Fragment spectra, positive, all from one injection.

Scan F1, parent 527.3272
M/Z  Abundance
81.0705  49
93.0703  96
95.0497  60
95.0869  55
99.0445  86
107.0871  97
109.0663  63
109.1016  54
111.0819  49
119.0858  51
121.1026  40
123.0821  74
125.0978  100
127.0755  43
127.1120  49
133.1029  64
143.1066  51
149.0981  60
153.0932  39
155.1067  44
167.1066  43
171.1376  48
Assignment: By mass alone: 155.1067 C9H15O2+, 143.1066 C8H15O2+, 127.1120 C8H15O+, 127.0755 C7H11O2+, 119.0858 C9H11+, 109.1016 C8H13+, 99.0445 C5H7O2+, 95.0497 C6H7O+, 93.0703 C7H9+, 81.0705 C6H9+. Retention 265 s.

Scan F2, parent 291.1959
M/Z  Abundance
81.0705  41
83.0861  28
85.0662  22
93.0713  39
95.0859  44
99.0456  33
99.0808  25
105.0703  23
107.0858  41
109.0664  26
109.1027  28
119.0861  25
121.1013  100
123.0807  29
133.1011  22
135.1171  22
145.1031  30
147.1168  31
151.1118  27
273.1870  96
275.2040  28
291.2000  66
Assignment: By mass alone: 151.1118 C10H15O+, 147.1168 C11H15+, 135.1171 C10H15+, 133.1011 C10H13+, 123.0807 C8H11O+, 121.1013 C9H13+, 119.0861 C9H11+, 107.0858 C8H11+, 105.0703 C8H9+, 99.0808 C6H11O+, 95.0859 C7H11+, 83.0861 C6H11+, 81.0705 C6H9+. Retention 266 s.

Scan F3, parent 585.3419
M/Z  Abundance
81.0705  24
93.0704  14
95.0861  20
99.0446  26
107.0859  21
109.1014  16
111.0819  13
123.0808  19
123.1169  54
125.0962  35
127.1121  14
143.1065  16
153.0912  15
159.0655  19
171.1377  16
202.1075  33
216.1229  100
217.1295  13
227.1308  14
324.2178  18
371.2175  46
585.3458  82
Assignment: By mass alone: 159.0655 C7H11O4+, 127.1121 C8H15O+, 125.0962 C8H13O+, 123.1169 C9H15+, 123.0808 C8H11O+, 109.1014 C8H13+, 107.0859 C8H11+, 99.0446 C5H7O2+, 95.0861 C7H11+, 93.0704 C7H9+, 81.0705 C6H9+. Retention 267 s.

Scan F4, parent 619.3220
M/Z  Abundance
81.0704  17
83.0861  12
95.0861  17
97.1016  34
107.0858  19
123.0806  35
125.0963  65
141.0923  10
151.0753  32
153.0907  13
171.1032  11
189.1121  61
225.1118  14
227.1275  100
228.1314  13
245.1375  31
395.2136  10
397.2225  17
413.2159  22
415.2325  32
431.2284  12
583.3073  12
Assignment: By mass alone: 125.0963 C8H13O+, 123.0806 C8H11O+, 107.0858 C8H11+, 97.1016 C7H13+, 95.0861 C7H11+, 83.0861 C6H11+, 81.0704 C6H9+. Tentative formulas, best first: C32H47N2O10+ (90% of fragment height). Retention 267 s.

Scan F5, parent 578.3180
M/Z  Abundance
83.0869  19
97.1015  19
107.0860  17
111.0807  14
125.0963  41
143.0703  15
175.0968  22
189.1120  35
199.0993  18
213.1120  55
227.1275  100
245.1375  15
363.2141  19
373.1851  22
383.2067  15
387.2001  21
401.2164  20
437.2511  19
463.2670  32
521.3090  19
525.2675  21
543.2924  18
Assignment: Best ion formula, uncertain: C27H48NO12+. Retention 265 s.
Peak formulas, by exact mass: 97.1015 C7H13+; 107.0860 C8H11+; 111.0807 C7H11O+; 125.0963 C8H13O+; 143.0703 C7H11O3+; 175.0968 C8H15O4+; 189.1120 C9H17O4+; 199.0993 C13H13NO+•; 213.1120 C11H17O4+; 227.1275 C12H19O4+; 245.1375 C12H21O5+; 373.1851 C18H29O8+; 383.2067 C20H31O7+; 387.2001 C19H31O8+; 401.2164 C20H33O8+

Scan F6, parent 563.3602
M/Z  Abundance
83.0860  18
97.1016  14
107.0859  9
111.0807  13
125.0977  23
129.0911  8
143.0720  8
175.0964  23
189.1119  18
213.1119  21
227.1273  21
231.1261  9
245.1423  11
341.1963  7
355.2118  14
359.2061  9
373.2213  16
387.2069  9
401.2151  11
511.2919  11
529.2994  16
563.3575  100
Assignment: Best ion formula, uncertain: C32H51O8+. This scan alone may not settle the call. Confidence 0.58. Retention 266 s.
Peak formulas, by exact mass: 83.0860 C6H11+; 97.1016 C7H13+; 107.0859 C8H11+; 111.0807 C7H11O+; 129.0911 C7H13O2+; 175.0964 C8H15O4+; 189.1119 C9H17O4+; 213.1119 C11H17O4+; 227.1273 C12H19O4+; 341.1963 C18H29O6+; 355.2118 C19H31O6+; 359.2061 C18H31O7+; 373.2213 C19H33O7+; 563.3575 C32H51O8+ (precursor)

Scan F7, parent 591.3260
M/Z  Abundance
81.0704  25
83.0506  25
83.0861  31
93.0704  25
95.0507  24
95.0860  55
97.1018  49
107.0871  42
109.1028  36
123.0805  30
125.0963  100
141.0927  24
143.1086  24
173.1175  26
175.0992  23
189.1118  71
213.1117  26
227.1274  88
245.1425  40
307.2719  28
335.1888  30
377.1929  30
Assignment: By mass alone: 173.1175 C9H17O3+, 125.0963 C8H13O+, 123.0805 C8H11O+, 97.1018 C7H13+, 95.0860 C7H11+, 93.0704 C7H9+, 83.0861 C6H11+, 81.0704 C6H9+. Retention 266 s.

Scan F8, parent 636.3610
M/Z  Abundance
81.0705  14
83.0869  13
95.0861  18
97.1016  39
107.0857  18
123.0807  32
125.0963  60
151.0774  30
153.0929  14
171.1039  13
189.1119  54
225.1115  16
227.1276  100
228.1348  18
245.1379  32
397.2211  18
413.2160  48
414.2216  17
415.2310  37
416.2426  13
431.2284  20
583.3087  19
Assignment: Best ion formula, uncertain: C30H54NO13+. Retention 266 s.
Peak formulas, by exact mass: 81.0705 C6H9+; 95.0861 C7H11+; 97.1016 C7H13+; 107.0857 C8H11+; 123.0807 C8H11O+; 125.0963 C8H13O+; 171.1039 C12H13N+•; 189.1119 C9H17O4+; 225.1115 C12H17O4+; 227.1276 C12H19O4+; 245.1379 C12H21O5+; 397.2211 C21H33O7+; 413.2160 C21H33O8+; 416.2426 C21H36O8+•; 431.2284 C21H35O9+

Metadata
Listed for the study as a whole: Homo sapiens, environmental samples
Mass spectrometer: Orbitrap (Q-Exactive)
Preparation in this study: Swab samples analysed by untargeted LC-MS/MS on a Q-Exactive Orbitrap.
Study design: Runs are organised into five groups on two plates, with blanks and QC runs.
Material: swab
